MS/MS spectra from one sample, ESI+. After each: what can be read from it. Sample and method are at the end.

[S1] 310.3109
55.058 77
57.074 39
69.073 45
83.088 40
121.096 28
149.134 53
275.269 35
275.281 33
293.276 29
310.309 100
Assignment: Best ion formula, uncertain: C20H40NO+. This scan alone may not settle the call. Much of the strong signal is not assigned to this ion. Retention time: 35.1 min.

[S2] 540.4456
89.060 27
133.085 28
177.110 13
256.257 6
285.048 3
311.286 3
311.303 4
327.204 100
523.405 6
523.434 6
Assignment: Likely formula C28H58O8 ([M+NH4]+, ion C28H62NO8+). This scan alone may not settle the call. Retention time: 34.0 min.
Peaks: 327.204 C14H31O8+
Chance of each structure for C28H58O8 [M+NH4]+: 0.19 CCCCCCCCCCCCCCOCCOCCOCCOCCOCCOCCOCCO | 0.04 CCCCCCCCCCCCC(C)OCCOCCOCCOCCOCCOCCOCCO (in silico) | 0.77 none of these

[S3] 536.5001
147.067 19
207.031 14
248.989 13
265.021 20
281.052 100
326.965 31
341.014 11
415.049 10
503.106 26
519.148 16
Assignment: Reads as siloxane background ion. Retention time: 34.2 min.

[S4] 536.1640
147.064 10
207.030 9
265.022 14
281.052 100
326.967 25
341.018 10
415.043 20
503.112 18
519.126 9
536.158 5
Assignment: Reads as siloxane background ion. Retention time: 34.8 min.

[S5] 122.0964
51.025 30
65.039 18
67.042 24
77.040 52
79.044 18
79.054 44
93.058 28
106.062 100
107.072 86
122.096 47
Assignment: Composition C8H12N+; not identified further. This scan alone may not settle the call. Retention time: 34.9 min.

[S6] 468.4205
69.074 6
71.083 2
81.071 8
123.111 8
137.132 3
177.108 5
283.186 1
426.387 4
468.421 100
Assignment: Fragments with one fitting formula: 137.132 C10H17+, 81.071 C6H9+. Retention time: 34.2 min.

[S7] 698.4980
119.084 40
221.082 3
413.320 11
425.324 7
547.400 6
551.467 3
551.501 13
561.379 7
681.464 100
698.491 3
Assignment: Best ion formula, uncertain: C42H68NO7+. Retention time: 34.8 min.

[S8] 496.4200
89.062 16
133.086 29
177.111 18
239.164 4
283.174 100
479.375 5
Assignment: Composition C26H58NO7+; not identified further. This scan alone may not settle the call. Retention time: 34.1 min.

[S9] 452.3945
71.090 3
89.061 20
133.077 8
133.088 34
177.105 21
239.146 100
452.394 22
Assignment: Best ion formula, uncertain: C24H54NO6+. This scan alone may not settle the call. Much of the strong signal is not assigned to this ion. Retention time: 34.1 min.

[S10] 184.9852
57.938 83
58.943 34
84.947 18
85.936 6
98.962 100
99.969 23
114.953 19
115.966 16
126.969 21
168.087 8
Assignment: Reads as inorganic or metal-containing ion. Retention time: 34.9 min.

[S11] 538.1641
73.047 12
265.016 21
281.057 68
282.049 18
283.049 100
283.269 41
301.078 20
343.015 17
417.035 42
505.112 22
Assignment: Not annotated. Retention time: 34.8 min.

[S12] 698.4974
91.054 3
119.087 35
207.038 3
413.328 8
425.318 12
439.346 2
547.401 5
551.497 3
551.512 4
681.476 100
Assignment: Best ion formula, uncertain: C42H68NO7+. Retention time: 34.7 min.
Peaks: 119.087 C9H11+ | 413.328 C24H45O5+ | 425.318 C24H43NO5+• | 547.401 C33H55O6+ | 681.476 C42H65O7+
Chance of each structure for C42H64O7 [M+NH4]+: 0.14 CCCCCCCCCCCCCCCCCC(=O)OCC(O)C1OC(c2ccc(C)c(C)c2)OC2COC(c3ccc(C)c(C)c3)OC21 | 0.86 none of these

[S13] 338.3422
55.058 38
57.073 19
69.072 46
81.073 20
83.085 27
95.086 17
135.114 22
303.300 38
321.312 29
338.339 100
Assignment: Fragments with one fitting formula: 95.086 C7H11+, 83.085 C6H11+. Retention time: 34.6 min.

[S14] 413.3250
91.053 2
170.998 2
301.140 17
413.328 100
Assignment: Best ion formula, uncertain: C22H46NaO5+. Another ion of the same compound would help confirm this. Retention time: 34.4 min.

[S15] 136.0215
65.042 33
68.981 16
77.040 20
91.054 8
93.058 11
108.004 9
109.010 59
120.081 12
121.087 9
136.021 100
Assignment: Composition C7H6NS+; not identified further. This scan alone may not settle the call. Retention time: 34.8 min.

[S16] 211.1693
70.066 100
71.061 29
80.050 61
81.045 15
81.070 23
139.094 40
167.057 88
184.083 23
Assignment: Fragments with one fitting formula: 81.070 C6H9+. Retention time: 34.4 min.

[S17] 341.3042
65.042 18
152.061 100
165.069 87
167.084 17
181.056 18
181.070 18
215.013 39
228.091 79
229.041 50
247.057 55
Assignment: Best ion formula, uncertain: C21H41O3+. This scan alone may not settle the call. Retention time: 35.1 min.

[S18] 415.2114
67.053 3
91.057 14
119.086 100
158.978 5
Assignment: Best ion formula, uncertain: C24H31O6+. Retention time: 34.8 min.
Peaks: 119.086 C9H11+
Chance of each structure: 0.26 Schizandrin, COc1cc2c(c(OC)c1OC)-c1c(cc(OC)c(OC)c1OC)CC(C)(O)C(C)C2 as [M+H-H2O]+ | 0.04 CCc1ccc(C2OC3COC(c4ccc(CC)cc4)OC3C(C(O)CO)O2)cc1 as [M+H]+ | 0.70 none of these

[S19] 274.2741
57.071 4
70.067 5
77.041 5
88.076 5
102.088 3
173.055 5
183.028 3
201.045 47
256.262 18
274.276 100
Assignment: Best ion formula, uncertain: C16H36NO2+. This spectrum alone may not be enough to confirm it. Retention time: 34.8 min.

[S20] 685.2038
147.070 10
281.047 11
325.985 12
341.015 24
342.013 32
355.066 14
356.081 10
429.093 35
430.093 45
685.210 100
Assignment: Reads as siloxane background ion. Retention time: 34.9 min.

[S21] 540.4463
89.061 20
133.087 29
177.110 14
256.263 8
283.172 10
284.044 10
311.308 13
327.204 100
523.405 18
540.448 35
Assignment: Tentatively CCCCCCCCCCCCCCOCCOCCOCCOCCOCCOCCOCCO or a related isomer (C28H58O8, [M+NH4]+). Class: Organooxygen compounds. This scan alone may not settle the call. Retention time: 34.1 min.
Peaks: 256.263 C16H34NO+ | 327.204 C14H31O8+ | 540.448 C28H62NO8+ (precursor)
Chance of each structure for C28H58O8 [M+NH4]+: 0.56 CCCCCCCCCCCCCCOCCOCCOCCOCCOCCOCCOCCO | 0.44 none of these

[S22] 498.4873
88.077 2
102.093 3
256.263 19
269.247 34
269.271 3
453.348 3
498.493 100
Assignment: Best ion formula, uncertain: C31H64NO3+. This scan alone may not settle the call. Retention time: 34.2 min.
Peaks: 102.093 C5H12NO+ | 256.263 C16H34NO+ | 269.247 C17H33O2+ | 498.493 C31H64NO3+ (precursor)

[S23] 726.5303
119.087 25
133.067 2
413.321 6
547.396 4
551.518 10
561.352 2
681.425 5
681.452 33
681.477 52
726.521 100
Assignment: Neutral losses: C2H7N to 681.477. Fragments with one fitting formula: 119.087 C9H11+. Retention time: 34.7 min.

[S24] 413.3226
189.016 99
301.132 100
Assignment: Best ion formula, uncertain: C22H46NaO5+. Another ion of the same compound would help confirm this. Retention time: 34.1 min.

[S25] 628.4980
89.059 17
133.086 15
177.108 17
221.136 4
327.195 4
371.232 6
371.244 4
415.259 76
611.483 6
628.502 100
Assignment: Composition C32H70NO10+; not identified further. This scan alone may not settle the call. Retention time: 34.0 min.

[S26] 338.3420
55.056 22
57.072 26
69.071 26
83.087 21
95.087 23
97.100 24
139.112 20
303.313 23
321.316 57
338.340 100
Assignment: Composition C22H44NO+; not identified further. This scan alone may not settle the call. Retention time: 34.5 min.

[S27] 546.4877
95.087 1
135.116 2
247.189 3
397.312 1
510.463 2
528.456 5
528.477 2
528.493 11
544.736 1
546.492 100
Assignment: Neutral losses: H2O to 528.477. Fragments with one fitting formula: 95.087 C7H11+. Retention time: 34.8 min.

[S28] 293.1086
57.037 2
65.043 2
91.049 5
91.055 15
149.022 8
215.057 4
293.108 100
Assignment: Best ion formula, uncertain: C19H18OP+. This spectrum alone may not be enough to confirm it. Retention time: 34.8 min.

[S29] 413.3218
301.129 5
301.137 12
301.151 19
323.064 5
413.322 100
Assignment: Best ion formula, uncertain: C22H46NaO5+. Another ion of the same compound would help confirm this. Retention time: 34.2 min.

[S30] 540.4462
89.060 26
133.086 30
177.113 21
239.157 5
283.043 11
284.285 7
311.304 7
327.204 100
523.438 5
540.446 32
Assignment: Tentatively CCCCCCCCCCCCCCOCCOCCOCCOCCOCCOCCOCCO or a related isomer (C28H58O8, [M+NH4]+). Retention time: 33.9 min.
Peaks: 327.204 C14H31O8+ | 540.446 C28H62NO8+ (precursor)
Chance of each structure for C28H58O8 [M+NH4]+: 0.57 CCCCCCCCCCCCCCOCCOCCOCCOCCOCCOCCOCCO | 0.43 none of these

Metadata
Source given for the study: vinegar
Mass spectrometer: Agilent 5977B,  TripleTOF5600
Sample: material: commercial vinegar
Title: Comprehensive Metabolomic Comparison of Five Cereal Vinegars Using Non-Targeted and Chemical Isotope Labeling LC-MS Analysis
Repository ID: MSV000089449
